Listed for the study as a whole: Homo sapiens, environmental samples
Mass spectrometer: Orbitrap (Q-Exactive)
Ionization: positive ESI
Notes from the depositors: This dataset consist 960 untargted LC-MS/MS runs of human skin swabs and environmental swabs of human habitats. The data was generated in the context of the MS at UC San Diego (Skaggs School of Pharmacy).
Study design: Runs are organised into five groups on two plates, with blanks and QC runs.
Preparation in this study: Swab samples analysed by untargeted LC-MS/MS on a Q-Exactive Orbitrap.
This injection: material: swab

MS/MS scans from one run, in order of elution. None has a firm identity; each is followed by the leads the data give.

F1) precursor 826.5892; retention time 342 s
307.263:100[C20H35O2+] 89.060:63[C4H9O2+] 133.086:40[C6H13O3+] 81.070:27[C6H9+] 95.086:27[C7H11+] 308.266:23 109.101:14[C8H13+] 87.045:11[C4H7O2+] 177.112:10[C8H17O4+] 123.117:7[C9H15+]
Which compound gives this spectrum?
Likely formula C42H80O14 ([M+NH4]+, ion C42H84NO14+).
Possible structures for C42H80O14 [M+NH4]+ (probability): CCCCCC=CCC=CCCCCCCCC(=O)OCCOCCOCCOCCOCCOCCOCCOCCOCCOCCOCCOCCO (in silico): 0.18 | something else: 0.82

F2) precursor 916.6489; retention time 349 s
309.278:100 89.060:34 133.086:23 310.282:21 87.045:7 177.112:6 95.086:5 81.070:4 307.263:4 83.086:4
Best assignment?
By mass alone: 133.086 C6H13O3+, 95.086 C7H11+, 89.060 C4H9O2+, 87.045 C4H7O2+. Formula: undetermined. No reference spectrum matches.

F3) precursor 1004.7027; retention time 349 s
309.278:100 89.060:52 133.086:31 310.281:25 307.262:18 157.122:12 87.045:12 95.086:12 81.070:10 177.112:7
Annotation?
By mass alone: 157.122 C9H17O2+, 133.086 C6H13O3+, 95.086 C7H11+, 89.060 C4H9O2+, 87.045 C4H7O2+, 81.070 C6H9+. Formula: undetermined. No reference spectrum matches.

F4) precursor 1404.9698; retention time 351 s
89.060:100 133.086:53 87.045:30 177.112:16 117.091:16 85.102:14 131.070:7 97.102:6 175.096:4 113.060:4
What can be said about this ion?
By mass alone: 133.086 C6H13O3+, 131.070 C6H11O3+, 117.091 C6H13O2+, 97.102 C7H13+, 89.060 C4H9O2+, 87.045 C4H7O2+, 85.102 C6H13+. Formula: undetermined. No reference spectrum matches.

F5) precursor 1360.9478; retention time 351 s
89.060:100[C4H9O2+] 133.086:50[C6H13O3+] 87.044:28[C4H7O2+] 177.112:15[C8H17O4+] 117.091:14[C6H13O2+] 85.102:14[C6H13+] 131.070:6[C6H11O3+] 97.101:6[C7H13+] 83.086:4 113.060:4
Best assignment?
Likely formula C66H134O26 ([M+NH4]+, ion C66H138NO26+).
Possible structures for C66H134O26 [M+NH4]+ (probability): CCCCCCCCCCCCCCCCOCCOCCOCCOCCOCCOCCOCCOCCOCCOCCOCCOCCOCCOCCOCCOCCOCCOCCOCCOCCOCCOCCOCCOCCOCCO: 0.48 | something else: 0.52

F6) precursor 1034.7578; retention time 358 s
89.060:100[C4H9O2+] 133.086:56[C6H13O3+] 87.045:22[C4H7O2+] 97.102:19[C7H13+] 83.086:18[C6H11+] 177.112:17[C8H17O4+] 117.091:12[C6H13O2+] 95.086:12[C7H11+] 111.117:10[C8H15+] 81.071:9[C6H9+]
Identity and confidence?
Best ion formula, uncertain: C52H108NO18+. Another ion of the same compound would help confirm this.

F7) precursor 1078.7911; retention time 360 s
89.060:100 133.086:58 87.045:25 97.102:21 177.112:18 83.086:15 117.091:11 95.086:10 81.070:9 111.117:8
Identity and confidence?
By mass alone: 133.086 C6H13O3+, 117.091 C6H13O2+, 111.117 C8H15+, 97.102 C7H13+, 95.086 C7H11+, 89.060 C4H9O2+, 87.045 C4H7O2+, 83.086 C6H11+, 81.070 C6H9+. Formula: undetermined. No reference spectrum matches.

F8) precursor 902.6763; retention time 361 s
89.060:100[C4H9O2+] 133.086:60[C6H13O3+] 177.112:21[C8H17O4+] 97.102:20[C7H13+] 87.045:17[C4H7O2+] 83.086:15[C6H11+] 117.091:14[C6H13O2+] 173.154:12[C10H21O2+] 95.086:11[C7H11+] 111.117:10[C8H15+]
Which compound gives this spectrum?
Likely formula C46H92O15 ([M+NH4]+, ion C46H96NO15+).
Possible structures for C46H92O15 [M+NH4]+ (probability): CCCCCCCCC=CCCCCCCCCOCCOCCOCCOCCOCCOCCOCCOCCOCCOCCOCCOCCOCCOCCO (in silico): 0.07 | CCCCCCCCCCCCCCCCCCCC(=O)OCCOCCOCCOCCOCCOCCOCCOCCOCCOCCOCCOCCOCCO: 0.06 | something else: 0.87

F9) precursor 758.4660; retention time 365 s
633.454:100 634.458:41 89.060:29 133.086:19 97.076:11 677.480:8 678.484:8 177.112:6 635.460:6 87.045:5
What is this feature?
By mass alone: 133.086 C6H13O3+, 97.076 C5H9N2+, 89.060 C4H9O2+, 87.045 C4H7O2+. Formula: undetermined. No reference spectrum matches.

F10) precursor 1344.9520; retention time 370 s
89.060:100[C4H9O2+] 133.086:51[C6H13O3+] 87.045:28[C4H7O2+] 177.112:14[C8H17O4+] 117.091:14[C6H13O2+] 85.102:13[C6H13+] 97.102:6[C7H13+] 131.070:6[C6H11O3+] 83.086:4[C6H11+] 111.117:4
Which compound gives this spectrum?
Best ion formula, uncertain: C66H138NO25+.
Possible structures for C66H134O25 [M+NH4]+ (probability): CCCCCCCCCCCCCCCCCCOCCOCCOCCOCCOCCOCCOCCOCCOCCOCCOCCOCCOCCOCCOCCOCCOCCOCCOCCOCCOCCOCCOCCOCCO: 0.42 | something else: 0.58

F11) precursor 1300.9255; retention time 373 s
89.060:100[C4H9O2+] 133.086:55[C6H13O3+] 87.045:27[C4H7O2+] 177.112:16[C8H17O4+] 85.102:15[C6H13+] 117.091:15[C6H13O2+] 131.070:7[C6H11O3+] 97.102:5[C7H13+] 83.086:5[C6H11+] 111.117:4[C8H15+]
What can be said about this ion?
Likely formula C64H130O24 ([M+NH4]+, ion C64H134NO24+).
Possible structures for C64H130O24 [M+NH4]+ (probability): CCCCCCCCCCCCCCCCCCOCCOCCOCCOCCOCCOCCOCCOCCOCCOCCOCCOCCOCCOCCOCCOCCOCCOCCOCCOCCOCCOCCOCCO: 0.49 | something else: 0.51

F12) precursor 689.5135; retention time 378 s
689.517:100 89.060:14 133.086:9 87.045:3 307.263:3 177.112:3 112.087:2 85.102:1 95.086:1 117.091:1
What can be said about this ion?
By mass alone: 133.086 C6H13O3+, 117.091 C6H13O2+, 112.087 C5H10N3+, 95.086 C7H11+, 89.060 C4H9O2+, 87.045 C4H7O2+, 85.102 C6H13+. Formula: undetermined. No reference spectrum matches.

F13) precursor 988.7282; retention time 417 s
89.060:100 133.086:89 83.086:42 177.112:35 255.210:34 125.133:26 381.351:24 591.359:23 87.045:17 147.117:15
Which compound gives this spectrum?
By mass alone: 147.117 C11H15+, 133.086 C6H13O3+, 125.133 C9H17+, 89.060 C4H9O2+, 87.045 C4H7O2+, 83.086 C6H11+. Formula: undetermined. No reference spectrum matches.

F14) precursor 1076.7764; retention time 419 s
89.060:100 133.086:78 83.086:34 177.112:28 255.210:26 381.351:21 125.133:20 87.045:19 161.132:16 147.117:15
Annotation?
By mass alone: 161.132 C12H17+, 147.117 C11H15+, 133.086 C6H13O3+, 125.133 C9H17+, 89.060 C4H9O2+, 87.045 C4H7O2+, 83.086 C6H11+. Formula: undetermined. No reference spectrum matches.

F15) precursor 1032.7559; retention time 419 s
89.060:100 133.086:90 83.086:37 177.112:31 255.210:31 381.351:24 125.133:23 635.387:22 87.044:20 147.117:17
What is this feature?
By mass alone: 147.117 C11H15+, 133.086 C6H13O3+, 125.133 C9H17+, 89.060 C4H9O2+, 87.044 C4H7O2+, 83.086 C6H11+. Formula: undetermined. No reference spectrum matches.

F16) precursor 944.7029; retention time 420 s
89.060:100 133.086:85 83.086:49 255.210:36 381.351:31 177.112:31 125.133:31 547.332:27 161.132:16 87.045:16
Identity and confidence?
By mass alone: 161.132 C12H17+, 133.086 C6H13O3+, 125.133 C9H17+, 89.060 C4H9O2+, 87.045 C4H7O2+, 83.086 C6H11+. Formula: undetermined. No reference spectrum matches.

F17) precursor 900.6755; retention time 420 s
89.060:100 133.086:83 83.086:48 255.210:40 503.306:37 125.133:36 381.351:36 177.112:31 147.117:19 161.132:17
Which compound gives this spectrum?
By mass alone: 161.132 C12H17+, 147.117 C11H15+, 133.086 C6H13O3+, 125.133 C9H17+, 89.060 C4H9O2+, 83.086 C6H11+. Formula: undetermined. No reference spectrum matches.

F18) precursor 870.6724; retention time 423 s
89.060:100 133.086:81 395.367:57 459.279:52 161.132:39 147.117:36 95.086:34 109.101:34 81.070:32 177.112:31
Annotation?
By mass alone: 161.132 C12H17+, 147.117 C11H15+, 133.086 C6H13O3+, 109.101 C8H13+, 95.086 C7H11+, 89.060 C4H9O2+, 81.070 C6H9+. Formula: undetermined. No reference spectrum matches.

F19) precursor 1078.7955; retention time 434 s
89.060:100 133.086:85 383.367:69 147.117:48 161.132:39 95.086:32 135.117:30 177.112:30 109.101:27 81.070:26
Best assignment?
By mass alone: 161.132 C12H17+, 147.117 C11H15+, 135.117 C10H15+, 133.086 C6H13O3+, 109.101 C8H13+, 95.086 C7H11+, 89.060 C4H9O2+, 81.070 C6H9+. Formula: undetermined. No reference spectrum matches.

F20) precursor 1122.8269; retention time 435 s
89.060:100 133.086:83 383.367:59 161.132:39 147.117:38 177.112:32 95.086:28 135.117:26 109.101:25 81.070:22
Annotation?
By mass alone: 161.132 C12H17+, 147.117 C11H15+, 135.117 C10H15+, 133.086 C6H13O3+, 109.101 C8H13+, 95.086 C7H11+, 89.060 C4H9O2+, 81.070 C6H9+. Formula: undetermined. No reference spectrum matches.

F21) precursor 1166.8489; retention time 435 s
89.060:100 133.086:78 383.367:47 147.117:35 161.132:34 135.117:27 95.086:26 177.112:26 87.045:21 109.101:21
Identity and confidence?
By mass alone: 161.132 C12H17+, 147.117 C11H15+, 135.117 C10H15+, 133.086 C6H13O3+, 109.101 C8H13+, 95.086 C7H11+, 89.060 C4H9O2+, 87.045 C4H7O2+. Formula: undetermined. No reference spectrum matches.

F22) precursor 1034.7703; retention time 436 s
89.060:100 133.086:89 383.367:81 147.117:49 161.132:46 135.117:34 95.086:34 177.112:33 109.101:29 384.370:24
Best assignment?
By mass alone: 161.132 C12H17+, 147.117 C11H15+, 135.117 C10H15+, 133.086 C6H13O3+, 109.101 C8H13+, 95.086 C7H11+, 89.060 C4H9O2+. Formula: undetermined. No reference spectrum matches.

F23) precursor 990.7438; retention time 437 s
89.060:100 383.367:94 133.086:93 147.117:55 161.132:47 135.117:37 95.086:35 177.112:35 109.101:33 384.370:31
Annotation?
By mass alone: 161.132 C12H17+, 147.117 C11H15+, 135.117 C10H15+, 133.086 C6H13O3+, 109.101 C8H13+, 95.086 C7H11+, 89.060 C4H9O2+. Formula: undetermined. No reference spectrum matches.

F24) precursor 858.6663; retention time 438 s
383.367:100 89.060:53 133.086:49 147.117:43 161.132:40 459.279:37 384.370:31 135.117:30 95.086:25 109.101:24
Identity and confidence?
By mass alone: 161.132 C12H17+, 147.117 C11H15+, 135.117 C10H15+, 133.086 C6H13O3+, 109.101 C8H13+, 95.086 C7H11+, 89.060 C4H9O2+. Formula: undetermined. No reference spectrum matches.

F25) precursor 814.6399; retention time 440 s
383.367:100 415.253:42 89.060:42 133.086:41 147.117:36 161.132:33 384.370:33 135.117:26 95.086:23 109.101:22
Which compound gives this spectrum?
By mass alone: 161.132 C12H17+, 147.117 C11H15+, 135.117 C10H15+, 133.086 C6H13O3+, 109.101 C8H13+, 95.086 C7H11+, 89.060 C4H9O2+. Formula: undetermined. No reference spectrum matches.

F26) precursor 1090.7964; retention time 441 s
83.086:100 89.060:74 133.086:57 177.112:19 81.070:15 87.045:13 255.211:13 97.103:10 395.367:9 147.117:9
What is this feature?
By mass alone: 147.117 C11H15+, 133.086 C6H13O3+, 89.060 C4H9O2+, 87.045 C4H7O2+, 83.086 C6H11+, 81.070 C6H9+. Formula: undetermined. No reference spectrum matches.

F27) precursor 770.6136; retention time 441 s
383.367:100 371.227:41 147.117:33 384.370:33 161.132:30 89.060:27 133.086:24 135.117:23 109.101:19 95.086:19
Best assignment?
By mass alone: 161.132 C12H17+, 147.117 C11H15+, 135.117 C10H15+, 133.086 C6H13O3+, 109.101 C8H13+, 95.086 C7H11+, 89.060 C4H9O2+. Formula: undetermined. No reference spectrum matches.

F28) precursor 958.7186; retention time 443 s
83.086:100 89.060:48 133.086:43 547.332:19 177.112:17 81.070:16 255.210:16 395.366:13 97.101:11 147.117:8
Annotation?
By mass alone: 147.117 C11H15+, 133.086 C6H13O3+, 97.101 C7H13+, 89.060 C4H9O2+, 83.086 C6H11+, 81.070 C6H9+. Formula: undetermined. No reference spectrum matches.

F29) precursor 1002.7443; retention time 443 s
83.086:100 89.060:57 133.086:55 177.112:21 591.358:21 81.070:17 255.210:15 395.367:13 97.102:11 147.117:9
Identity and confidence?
By mass alone: 147.117 C11H15+, 133.086 C6H13O3+, 97.102 C7H13+, 89.060 C4H9O2+, 83.086 C6H11+, 81.070 C6H9+. Formula: undetermined. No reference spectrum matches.

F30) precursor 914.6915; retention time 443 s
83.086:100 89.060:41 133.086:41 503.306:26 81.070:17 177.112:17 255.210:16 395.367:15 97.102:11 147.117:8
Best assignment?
By mass alone: 147.117 C11H15+, 133.086 C6H13O3+, 97.102 C7H13+, 89.060 C4H9O2+, 83.086 C6H11+, 81.070 C6H9+. Formula: undetermined. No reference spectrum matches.

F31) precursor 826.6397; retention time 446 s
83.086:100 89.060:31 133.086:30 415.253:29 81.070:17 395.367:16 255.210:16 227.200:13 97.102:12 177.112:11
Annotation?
By mass alone: 133.086 C6H13O3+, 97.102 C7H13+, 89.060 C4H9O2+, 83.086 C6H11+, 81.070 C6H9+. Formula: undetermined. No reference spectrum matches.

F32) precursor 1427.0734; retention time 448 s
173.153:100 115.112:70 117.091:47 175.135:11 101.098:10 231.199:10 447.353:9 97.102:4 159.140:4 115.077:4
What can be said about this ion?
By mass alone: 173.153 C10H21O2+, 117.091 C6H13O2+, 115.112 C7H15O+. Formula: undetermined. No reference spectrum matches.

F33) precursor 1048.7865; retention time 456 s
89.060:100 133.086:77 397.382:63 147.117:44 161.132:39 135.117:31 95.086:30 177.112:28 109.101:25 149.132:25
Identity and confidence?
By mass alone: 161.132 C12H17+, 149.132 C11H17+, 147.117 C11H15+, 135.117 C10H15+, 133.086 C6H13O3+, 109.101 C8H13+, 95.086 C7H11+, 89.060 C4H9O2+. Formula: undetermined. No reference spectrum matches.

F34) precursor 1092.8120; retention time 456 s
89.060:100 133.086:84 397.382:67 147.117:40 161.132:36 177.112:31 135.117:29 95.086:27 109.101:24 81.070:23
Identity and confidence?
By mass alone: 161.132 C12H17+, 147.117 C11H15+, 135.117 C10H15+, 133.086 C6H13O3+, 109.101 C8H13+, 95.086 C7H11+, 89.060 C4H9O2+, 81.070 C6H9+. Formula: undetermined. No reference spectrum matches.
